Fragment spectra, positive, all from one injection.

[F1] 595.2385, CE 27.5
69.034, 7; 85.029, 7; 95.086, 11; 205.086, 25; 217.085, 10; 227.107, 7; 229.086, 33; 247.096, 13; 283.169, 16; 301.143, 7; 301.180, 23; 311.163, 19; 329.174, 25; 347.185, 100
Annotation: Ion C29H39O13+, likely [M+H]+ of C29H38O13; structure open. Confidence 0.84.
Fragment ions: 69.034: C4H5O+ | 85.029: C4H5O2+ | 95.086: C7H11+ | 205.086: C12H13O3+ | 217.085: C13H13O3+ | 227.107: C15H15O2+ | 229.086: C14H13O3+ | 247.096: C14H15O4+ | 283.169: C19H23O2+ | 301.143: C18H21O4+ | 301.180: C19H25O3+ | 329.174: C20H25O4+ | 347.185: C20H27O5+

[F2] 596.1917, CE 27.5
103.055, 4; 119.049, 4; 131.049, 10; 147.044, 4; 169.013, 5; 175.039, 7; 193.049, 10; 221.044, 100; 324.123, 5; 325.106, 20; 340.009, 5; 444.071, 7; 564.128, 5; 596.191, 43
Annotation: Candidate ion formulas, none certain: C34H30NO9+ 0.61. Under C34H30NO9+: main product ions: 444.071 C24H14NO8+, 325.106 C19H17O5+, 324.123 C19H18NO4+, 221.044 C11H9O5+, 193.049 C10H9O4+, 175.039 C10H7O3+, 169.013 C7H5O5+, 147.044 C9H7O2+, 131.049 C9H7O+, 119.049 C8H7O+, 103.055 C8H7+.

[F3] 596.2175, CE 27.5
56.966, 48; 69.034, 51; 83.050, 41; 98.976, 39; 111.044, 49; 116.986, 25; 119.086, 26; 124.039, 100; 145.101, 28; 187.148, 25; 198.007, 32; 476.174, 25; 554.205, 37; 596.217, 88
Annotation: Low-mass fragments fit 145.101 C11H13+, 124.039 C6H6NO2+, 119.086 C9H11+, 111.044 C6H7O2+, 83.050 C5H7O+.

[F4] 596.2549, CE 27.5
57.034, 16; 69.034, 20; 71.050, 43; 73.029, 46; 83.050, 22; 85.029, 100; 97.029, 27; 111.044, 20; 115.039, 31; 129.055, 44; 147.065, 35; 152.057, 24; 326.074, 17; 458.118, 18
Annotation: [M+NH4]+ of C25H38O15; a weak lead is CC1OC(OCC2OC(OCCc3ccc(O)cc3)C(O)C(O)C2O)C(O)C(OC2OCC(O)C(O)C2O)C1O or something close to it. Confidence 0.51.
Fragment ions: 57.034: C3H5O+ | 69.034: C4H5O+ | 71.050: C4H7O+ | 73.029: C3H5O2+ | 83.050: C5H7O+ | 85.029: C4H5O2+ | 97.029: C5H5O2+ | 111.044: C6H7O2+ | 115.039: C5H7O3+ | 129.055: C6H9O3+ | 147.065: C6H11O4+

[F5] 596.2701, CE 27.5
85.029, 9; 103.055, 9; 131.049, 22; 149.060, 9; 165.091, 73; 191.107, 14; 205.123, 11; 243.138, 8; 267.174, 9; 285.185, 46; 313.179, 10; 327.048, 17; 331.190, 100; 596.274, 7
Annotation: Best ion formula, uncertain: C29H42NO12+. Confidence 0.87.
Fragment ions: 85.029: C4H5O2+ | 103.055: C8H7+ | 131.049: C9H7O+ | 149.060: C9H9O2+ | 165.091: C10H13O2+ | 191.107: C12H15O2+ | 205.123: C13H17O2+ | 243.138: C16H19O2+ | 267.174: C19H23O+ | 285.185: C19H25O2+ | 331.190: C20H27O4+ | 596.274: precursor

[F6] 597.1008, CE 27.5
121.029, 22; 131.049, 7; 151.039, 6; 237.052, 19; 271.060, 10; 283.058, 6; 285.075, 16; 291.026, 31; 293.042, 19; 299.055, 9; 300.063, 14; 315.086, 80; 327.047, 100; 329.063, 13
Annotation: Candidate ion formulas, none certain: C25H26O15P+ 0.34; C30H22NaO12+ 0.19.

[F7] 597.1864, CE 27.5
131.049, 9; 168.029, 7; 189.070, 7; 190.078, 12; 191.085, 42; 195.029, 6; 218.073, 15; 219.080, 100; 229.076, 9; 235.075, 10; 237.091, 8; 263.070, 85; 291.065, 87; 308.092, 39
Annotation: Candidate ion formulas, none certain: C33H29N2O9+ 0.46; C25H33N4O11S+ 0.24.

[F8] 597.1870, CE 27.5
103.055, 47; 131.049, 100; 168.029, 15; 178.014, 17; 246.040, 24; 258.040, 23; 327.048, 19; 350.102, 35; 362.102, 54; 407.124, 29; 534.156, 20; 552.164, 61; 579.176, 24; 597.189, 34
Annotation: Candidate ion formulas, none certain: C33H29N2O9+ 0.80; C25H33N4O11S+ 0.09. The first would be C33H28N2O9 as [M+H]+. Under C33H29N2O9+: main product ions: 579.176 C33H27N2O8+, 552.164 C32H26NO8+, 534.156 C32H24NO7+, 407.124 C22H19N2O6+, 362.102 C21H16NO5+, 350.102 C20H16NO5+, 258.040 C13H8NO5+, 246.040 C12H8NO5+, 168.029 C7H6NO4+, 131.049 C9H7O+, 103.055 C8H7+. Precursor loses H2O to 579.176.

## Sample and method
Source given for the study: Scutellaria barbata
Mass spectrometer: Q Exactive
Title: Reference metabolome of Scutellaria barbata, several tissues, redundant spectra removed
